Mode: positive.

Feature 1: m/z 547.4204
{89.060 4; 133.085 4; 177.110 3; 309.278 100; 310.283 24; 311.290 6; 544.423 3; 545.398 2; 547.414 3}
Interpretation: [M+H]+ of C30H58O8; a weak lead is CCCCCCCCC=CCCCCCCCC(=O)OCCOCCOCCOCCOCCOCCO or something close to it. Likely class: Fatty Acyls. (p = 0.54). RT 7.5 min.
Ranked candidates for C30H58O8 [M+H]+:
  0.54 CCCCCCCCC=CCCCCCCCC(=O)OCCOCCOCCOCCOCCOCCO
  0.46 none of these
Peak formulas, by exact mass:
  547.414: precursor
  309.278: C20H37O2+

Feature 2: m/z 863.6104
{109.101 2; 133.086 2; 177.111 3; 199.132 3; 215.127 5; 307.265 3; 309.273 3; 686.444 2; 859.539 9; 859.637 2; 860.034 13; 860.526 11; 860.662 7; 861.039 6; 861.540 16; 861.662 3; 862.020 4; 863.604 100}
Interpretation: Low-mass fragments fit 109.101 C8H13+. RT 7.7 min.

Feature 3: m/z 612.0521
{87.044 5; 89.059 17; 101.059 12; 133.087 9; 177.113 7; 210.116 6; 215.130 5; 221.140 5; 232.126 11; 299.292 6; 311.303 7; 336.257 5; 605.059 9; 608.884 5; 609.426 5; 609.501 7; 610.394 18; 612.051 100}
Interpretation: Low-mass fragments fit 89.059 C4H9O2+, 87.044 C4H7O2+. Possible markers: 89.059 (polyethylene glycol unit). RT 7.8 min.

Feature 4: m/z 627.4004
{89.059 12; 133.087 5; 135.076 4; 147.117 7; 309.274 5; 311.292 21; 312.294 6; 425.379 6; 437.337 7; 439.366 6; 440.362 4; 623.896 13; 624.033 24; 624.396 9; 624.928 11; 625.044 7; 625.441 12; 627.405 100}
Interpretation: Low-mass fragments fit 147.117 C11H15+. RT 7.7 min.

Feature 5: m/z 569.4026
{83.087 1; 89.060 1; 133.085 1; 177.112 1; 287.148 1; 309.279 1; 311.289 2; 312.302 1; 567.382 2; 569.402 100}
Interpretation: Tentative composition C30H58NaO8+. A better scan would help confirm this. RT 7.5 min.

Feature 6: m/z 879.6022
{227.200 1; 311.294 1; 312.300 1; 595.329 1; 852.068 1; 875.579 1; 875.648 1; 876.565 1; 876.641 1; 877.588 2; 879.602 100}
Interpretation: Tentative composition C44H88NaO15+. This ion alone may not settle the call. RT 7.8 min.

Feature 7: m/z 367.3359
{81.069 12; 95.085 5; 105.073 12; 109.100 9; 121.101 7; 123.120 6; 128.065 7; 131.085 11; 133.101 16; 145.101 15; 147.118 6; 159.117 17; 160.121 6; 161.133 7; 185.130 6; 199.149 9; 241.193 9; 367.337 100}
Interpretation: Composition C27H43+; not identified further. RT 7.8 min.

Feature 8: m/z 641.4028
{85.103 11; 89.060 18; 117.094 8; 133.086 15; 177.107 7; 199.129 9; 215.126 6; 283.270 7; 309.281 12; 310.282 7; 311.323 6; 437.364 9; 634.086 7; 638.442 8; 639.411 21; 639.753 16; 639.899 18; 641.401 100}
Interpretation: Tentative composition C36H58NaO8+. RT 7.7 min.

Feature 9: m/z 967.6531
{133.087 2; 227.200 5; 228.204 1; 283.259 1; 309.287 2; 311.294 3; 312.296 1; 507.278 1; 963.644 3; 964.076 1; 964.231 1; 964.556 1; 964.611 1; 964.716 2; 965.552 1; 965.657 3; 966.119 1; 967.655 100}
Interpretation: Tentative composition C48H96NaO17+. This ion alone may not settle the call. RT 7.8 min.

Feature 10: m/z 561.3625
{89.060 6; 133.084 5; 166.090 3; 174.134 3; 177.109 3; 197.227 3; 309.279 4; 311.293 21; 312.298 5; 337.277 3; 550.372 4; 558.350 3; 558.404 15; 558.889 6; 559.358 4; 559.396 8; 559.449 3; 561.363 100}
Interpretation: Low-mass fragments fit 174.134 C6H16N5O+, 89.060 C4H9O2+. Possible markers: 89.060 (polyethylene glycol unit). RT 7.7 min.

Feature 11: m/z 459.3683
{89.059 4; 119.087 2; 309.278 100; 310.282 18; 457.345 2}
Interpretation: Ion C26H51O6+, likely [M+H]+ of C26H50O6; structure open. Likely class: Fatty Acyls. A better scan would help confirm this. (p = 0.79). RT 7.5 min.
Peak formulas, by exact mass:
  309.278: C20H37O2+

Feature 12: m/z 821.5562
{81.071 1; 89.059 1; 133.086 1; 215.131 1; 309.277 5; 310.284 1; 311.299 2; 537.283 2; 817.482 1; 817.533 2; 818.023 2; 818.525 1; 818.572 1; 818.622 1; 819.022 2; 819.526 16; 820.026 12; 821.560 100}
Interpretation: Low-mass fragments fit 89.059 C4H9O2+. RT 7.6 min.

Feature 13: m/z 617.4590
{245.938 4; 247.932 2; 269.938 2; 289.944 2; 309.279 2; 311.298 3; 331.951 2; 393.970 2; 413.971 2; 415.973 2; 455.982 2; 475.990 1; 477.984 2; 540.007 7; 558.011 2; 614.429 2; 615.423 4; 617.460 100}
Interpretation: Tentative composition C32H66NaO9+. This ion alone may not settle the call. RT 7.7 min.

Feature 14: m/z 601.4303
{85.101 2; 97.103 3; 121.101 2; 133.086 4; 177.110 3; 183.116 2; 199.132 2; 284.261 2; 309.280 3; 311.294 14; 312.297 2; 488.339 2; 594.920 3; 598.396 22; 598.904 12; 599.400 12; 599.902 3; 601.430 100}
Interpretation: Low-mass fragments fit 121.101 C9H13+, 85.101 C6H13+. RT 7.7 min.

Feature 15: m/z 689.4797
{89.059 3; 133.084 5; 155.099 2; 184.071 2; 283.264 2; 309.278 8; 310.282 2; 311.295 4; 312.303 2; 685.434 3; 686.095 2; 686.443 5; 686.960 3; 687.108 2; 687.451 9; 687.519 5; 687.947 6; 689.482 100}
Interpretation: Low-mass fragments fit 89.059 C4H9O2+. Possible markers: 89.059 (polyethylene glycol unit). RT 7.7 min.

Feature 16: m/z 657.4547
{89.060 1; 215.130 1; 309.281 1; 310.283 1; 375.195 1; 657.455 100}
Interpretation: Tentative composition C34H66NaO10+. A better scan would help confirm this. RT 7.5 min.

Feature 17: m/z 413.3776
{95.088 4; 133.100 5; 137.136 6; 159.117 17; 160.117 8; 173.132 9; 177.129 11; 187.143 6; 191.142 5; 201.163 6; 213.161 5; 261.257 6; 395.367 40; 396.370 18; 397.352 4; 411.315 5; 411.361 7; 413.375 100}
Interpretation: Precursor loses H2O to 395.367. Low-mass fragments fit 173.132 C13H17+, 159.117 C12H15+. RT 7.7 min.

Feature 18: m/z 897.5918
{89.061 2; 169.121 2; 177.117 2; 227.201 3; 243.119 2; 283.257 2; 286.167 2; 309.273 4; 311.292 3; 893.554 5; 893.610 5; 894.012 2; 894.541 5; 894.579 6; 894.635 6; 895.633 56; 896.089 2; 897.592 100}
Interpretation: Tentative composition C44H90KO15+. This ion alone may not settle the call. RT 7.7 min.

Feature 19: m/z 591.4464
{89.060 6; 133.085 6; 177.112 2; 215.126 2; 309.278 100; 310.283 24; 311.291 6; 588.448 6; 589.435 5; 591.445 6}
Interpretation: Ion C32H63O9+, likely [M+H]+ of C32H62O9; structure open. Likely class: Fatty Acyls. (p = 0.84). RT 7.5 min.
Ranked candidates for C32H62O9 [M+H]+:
  0.18 CCCCCCCCC=CCCCCCCCC(=O)OCCOCCOCCOCCOCCOCCOCCO (in silico)
  0.82 none of these
Peak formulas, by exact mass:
  591.445: precursor
  309.278: C20H37O2+

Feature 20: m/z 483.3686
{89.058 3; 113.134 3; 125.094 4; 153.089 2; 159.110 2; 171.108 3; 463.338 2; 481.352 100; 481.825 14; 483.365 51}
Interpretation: Tentative composition C28H51O6+. A better scan would help confirm this. RT 7.6 min.

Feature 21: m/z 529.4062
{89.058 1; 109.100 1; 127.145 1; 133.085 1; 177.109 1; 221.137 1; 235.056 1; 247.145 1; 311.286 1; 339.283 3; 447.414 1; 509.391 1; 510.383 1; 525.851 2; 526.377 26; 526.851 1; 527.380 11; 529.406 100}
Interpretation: Tentative composition C28H58NaO7+. This ion alone may not settle the call. RT 7.6 min.

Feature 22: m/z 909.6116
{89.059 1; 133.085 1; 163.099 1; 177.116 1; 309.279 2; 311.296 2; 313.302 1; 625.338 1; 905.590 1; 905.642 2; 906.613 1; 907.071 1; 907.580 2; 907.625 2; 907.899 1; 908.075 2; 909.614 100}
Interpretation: Low-mass fragments fit 89.059 C4H9O2+. Possible markers: 89.059 (polyethylene glycol unit). RT 7.6 min.

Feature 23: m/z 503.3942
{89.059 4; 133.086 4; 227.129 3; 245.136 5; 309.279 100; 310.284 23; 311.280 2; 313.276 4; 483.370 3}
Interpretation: Ion C28H55O7+, likely [M+H]+ of C28H54O7; structure open. This ion alone may not settle the call. (p = 0.86). RT 7.5 min.
Peak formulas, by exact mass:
  309.279: C20H37O2+

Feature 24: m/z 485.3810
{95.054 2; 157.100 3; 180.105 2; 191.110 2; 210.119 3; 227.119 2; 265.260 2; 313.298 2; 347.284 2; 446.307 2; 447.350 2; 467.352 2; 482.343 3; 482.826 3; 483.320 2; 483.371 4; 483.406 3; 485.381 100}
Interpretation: Tentative composition C26H54NaO6+. A better scan would help confirm this. RT 7.7 min.

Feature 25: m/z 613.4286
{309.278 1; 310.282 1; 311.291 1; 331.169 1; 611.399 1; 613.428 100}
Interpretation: Tentative composition C32H62NaO9+. A better scan would help confirm this. RT 7.5 min.
